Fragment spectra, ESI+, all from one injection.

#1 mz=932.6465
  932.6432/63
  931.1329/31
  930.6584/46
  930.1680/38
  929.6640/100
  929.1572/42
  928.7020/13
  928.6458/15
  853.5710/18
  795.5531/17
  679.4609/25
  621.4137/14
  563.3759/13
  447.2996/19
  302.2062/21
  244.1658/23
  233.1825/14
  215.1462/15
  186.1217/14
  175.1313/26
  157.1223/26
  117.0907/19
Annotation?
Small ions: 157.1223 C9H17O2+, 117.0907 C6H13O2+. Eluted at 680 s.

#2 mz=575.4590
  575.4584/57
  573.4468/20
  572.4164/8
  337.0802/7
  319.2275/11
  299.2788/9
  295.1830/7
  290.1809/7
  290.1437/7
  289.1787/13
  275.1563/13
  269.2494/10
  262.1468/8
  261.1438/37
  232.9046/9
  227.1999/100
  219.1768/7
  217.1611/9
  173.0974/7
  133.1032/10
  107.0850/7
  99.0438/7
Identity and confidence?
Small ions: 107.0850 C8H11+, 99.0438 C5H7O2+. Eluted at 686 s.

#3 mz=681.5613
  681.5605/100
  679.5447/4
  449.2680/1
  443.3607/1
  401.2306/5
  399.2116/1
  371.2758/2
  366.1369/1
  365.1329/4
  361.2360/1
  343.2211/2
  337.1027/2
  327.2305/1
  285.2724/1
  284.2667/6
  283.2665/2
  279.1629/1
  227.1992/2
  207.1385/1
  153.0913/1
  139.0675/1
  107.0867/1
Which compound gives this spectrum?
Small ions: 153.0913 C9H13O2+. Eluted at 709 s.

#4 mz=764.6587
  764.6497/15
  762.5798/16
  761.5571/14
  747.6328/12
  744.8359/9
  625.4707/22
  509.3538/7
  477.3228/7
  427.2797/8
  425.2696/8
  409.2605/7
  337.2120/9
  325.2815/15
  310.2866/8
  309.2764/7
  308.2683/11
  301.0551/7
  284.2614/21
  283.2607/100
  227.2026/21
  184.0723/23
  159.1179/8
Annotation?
Precursor loses NH3 to 747.6328. Eluted at 700 s.

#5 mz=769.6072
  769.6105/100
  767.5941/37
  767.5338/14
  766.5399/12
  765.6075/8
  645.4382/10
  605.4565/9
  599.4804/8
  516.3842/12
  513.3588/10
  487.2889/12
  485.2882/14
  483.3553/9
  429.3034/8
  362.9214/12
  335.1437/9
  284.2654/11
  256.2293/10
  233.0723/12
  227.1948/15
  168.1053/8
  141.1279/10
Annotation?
Unknown. Eluted at 695 s.

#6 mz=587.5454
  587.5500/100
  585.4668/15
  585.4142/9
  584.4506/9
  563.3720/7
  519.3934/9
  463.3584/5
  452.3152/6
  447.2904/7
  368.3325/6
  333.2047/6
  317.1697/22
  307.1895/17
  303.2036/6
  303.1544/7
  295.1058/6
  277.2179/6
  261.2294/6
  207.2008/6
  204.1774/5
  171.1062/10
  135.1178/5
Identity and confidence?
Ion formula probably C36H72N2NaO2+. Another ion of the same compound would help confirm this. Eluted at 633 s.

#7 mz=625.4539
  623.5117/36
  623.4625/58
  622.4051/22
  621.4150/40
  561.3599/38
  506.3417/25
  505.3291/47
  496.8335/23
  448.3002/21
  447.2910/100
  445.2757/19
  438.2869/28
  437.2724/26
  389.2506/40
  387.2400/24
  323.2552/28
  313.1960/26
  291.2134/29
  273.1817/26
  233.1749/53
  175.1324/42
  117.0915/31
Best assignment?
Not annotated. Eluted at 680 s.

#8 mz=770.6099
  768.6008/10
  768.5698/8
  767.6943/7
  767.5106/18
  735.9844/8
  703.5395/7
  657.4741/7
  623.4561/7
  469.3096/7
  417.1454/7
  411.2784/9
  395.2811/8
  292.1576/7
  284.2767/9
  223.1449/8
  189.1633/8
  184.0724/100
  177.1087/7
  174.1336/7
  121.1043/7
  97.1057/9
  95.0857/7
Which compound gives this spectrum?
Small ions: 174.1336 C6H16N5O+, 95.0857 C7H11+. Eluted at 620 s.

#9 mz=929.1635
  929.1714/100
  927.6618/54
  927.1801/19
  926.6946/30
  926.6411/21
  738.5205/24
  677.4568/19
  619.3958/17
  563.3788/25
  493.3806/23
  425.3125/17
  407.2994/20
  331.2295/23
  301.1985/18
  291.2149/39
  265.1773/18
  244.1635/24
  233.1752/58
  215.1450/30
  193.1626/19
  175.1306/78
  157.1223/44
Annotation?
Small ions: 157.1223 C9H17O2+. Eluted at 677 s.

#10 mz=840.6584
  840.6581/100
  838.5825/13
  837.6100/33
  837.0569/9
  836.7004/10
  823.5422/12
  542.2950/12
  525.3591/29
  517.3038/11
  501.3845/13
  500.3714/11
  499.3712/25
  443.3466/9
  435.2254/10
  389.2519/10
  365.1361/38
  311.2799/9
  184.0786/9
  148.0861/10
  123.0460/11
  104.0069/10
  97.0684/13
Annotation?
Small ions: 148.0861 C8H10N3+. Eluted at 649 s.

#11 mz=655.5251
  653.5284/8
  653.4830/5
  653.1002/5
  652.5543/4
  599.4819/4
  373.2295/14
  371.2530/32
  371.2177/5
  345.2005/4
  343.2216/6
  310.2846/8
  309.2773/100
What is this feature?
Ion formula probably C42H71O5+. This scan alone may not settle the call. Eluted at 721 s.
Peak formulas, by exact mass: 309.2773 = C20H37O2+

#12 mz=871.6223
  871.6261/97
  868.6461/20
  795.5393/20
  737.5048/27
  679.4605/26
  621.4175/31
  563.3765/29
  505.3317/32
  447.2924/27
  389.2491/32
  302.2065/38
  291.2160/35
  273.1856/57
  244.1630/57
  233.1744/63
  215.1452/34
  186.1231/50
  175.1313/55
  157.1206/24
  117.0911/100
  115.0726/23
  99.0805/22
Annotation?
Small ions: 117.0911 C6H13O2+, 99.0805 C6H11O+. Eluted at 637 s.

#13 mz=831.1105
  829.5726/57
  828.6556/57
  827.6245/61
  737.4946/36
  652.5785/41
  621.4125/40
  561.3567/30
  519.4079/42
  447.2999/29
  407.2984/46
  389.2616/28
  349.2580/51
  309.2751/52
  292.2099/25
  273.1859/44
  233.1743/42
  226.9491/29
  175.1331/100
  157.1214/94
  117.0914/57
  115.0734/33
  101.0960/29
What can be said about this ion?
Small ions: 117.0914 C6H13O2+, 101.0960 C6H13O+. Eluted at 623 s.

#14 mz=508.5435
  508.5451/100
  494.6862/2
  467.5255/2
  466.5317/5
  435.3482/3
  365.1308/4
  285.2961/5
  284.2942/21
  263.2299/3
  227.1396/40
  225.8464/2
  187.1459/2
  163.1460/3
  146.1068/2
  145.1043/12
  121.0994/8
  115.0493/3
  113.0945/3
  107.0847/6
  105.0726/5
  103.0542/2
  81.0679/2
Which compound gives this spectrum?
Precursor loses C2H2O to 466.5317. Small ions: 115.0493 C4H7N2O2+, 107.0847 C8H11+, 103.0542 C8H7+. Eluted at 710 s.

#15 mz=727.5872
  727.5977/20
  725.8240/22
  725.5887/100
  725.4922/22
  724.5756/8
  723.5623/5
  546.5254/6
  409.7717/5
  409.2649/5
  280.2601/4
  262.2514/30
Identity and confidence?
Ion formula probably C42H80NO8+. The selected precursor is its M+1 isotope peak. Eluted at 680 s.

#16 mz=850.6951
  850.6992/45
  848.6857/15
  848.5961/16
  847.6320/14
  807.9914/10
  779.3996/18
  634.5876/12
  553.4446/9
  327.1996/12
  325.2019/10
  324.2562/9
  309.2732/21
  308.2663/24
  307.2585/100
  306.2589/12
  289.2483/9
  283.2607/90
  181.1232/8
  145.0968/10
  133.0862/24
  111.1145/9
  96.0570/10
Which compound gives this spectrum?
Small ions: 145.0968 C6H13N2O2+, 133.0862 C6H13O3+. Commonly read as 133.0862 (polyethylene glycol unit), though other structures fit. Eluted at 657 s.

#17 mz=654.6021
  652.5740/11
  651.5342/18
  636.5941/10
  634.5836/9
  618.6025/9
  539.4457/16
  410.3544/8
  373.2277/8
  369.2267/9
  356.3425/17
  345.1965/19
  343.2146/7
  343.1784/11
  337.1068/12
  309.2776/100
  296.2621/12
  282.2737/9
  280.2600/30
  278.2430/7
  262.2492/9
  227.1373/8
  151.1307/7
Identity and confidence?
A weak lead: Cer 40:1;O4, C40H79NO5, [M+H]+. Eluted at 706 s.

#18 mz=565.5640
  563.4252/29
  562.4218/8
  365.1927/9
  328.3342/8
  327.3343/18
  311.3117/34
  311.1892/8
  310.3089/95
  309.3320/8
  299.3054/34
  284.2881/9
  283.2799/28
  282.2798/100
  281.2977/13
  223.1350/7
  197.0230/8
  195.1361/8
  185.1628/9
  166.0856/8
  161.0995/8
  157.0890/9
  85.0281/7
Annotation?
C36H73N2O2+; most likely C36H72N2O2 as [M+H]+. No structure assigned. Eluted at 642 s.
Peak formulas, by exact mass: 85.0281 = C4H5O2+; 282.2798 = C18H36NO+; 299.3054 = C18H39N2O+; 310.3089 = C20H40NO+
Possible structures for C36H72N2O2 [M+H]+ (probability): N-[2-(hexadecanoylamino)ethyl]octadecanamide, CCCCCCCCCCCCCCCCCC(=O)NCCNC(=O)CCCCCCCCCCCCCCC (20%); N-[4-(hexadecanoylamino)butyl]hexadecanamide, CCCCCCCCCCCCCCCC(=O)NCCCCNC(=O)CCCCCCCCCCCCCCC (8%); something else (72%)

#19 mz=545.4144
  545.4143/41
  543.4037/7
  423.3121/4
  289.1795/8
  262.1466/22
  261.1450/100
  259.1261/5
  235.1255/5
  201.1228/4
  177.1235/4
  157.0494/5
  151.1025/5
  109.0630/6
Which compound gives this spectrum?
Ion formula probably C32H58NaO5+. This scan alone may not settle the call. Eluted at 627 s.
Peak formulas, by exact mass: 109.0630 = C5H10NaO+; 157.0494 = C7H9O4+; 177.1235 = C10H18NaO+; 261.1450 = C14H22NaO3+; 289.1795 = C18H25O3+; 545.4143 = C32H58NaO5+ (precursor)

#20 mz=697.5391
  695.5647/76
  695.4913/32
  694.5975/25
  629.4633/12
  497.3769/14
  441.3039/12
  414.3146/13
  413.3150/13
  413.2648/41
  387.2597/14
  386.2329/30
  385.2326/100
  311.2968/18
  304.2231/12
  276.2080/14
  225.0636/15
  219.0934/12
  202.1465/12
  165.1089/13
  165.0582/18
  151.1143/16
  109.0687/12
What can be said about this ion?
Ion formula probably C44H73O6+. This scan alone may not settle the call. Some main peaks are unassigned, so the spectrum may be mixed. Eluted at 715 s.

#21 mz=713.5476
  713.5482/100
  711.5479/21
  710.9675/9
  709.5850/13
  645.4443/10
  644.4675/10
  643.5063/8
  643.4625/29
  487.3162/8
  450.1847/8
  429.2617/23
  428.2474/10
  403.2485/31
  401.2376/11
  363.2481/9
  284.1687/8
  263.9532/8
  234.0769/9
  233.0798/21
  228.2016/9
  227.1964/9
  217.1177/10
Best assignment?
Unassigned. Eluted at 696 s.

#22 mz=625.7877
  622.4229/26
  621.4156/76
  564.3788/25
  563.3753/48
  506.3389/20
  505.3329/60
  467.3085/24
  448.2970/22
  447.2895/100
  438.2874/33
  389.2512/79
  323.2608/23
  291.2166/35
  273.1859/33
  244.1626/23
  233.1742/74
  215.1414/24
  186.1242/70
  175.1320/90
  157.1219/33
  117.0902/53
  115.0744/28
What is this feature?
Small ions: 157.1219 C9H17O2+. Eluted at 686 s.

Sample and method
Mass spectrometer: maXis
Study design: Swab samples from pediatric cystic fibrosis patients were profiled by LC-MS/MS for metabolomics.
This injection: method: maXis LC-MS/MS; run type: blank
Dataset: Pediatric CF samples
Tags: Cystic fibrosis, pediatric
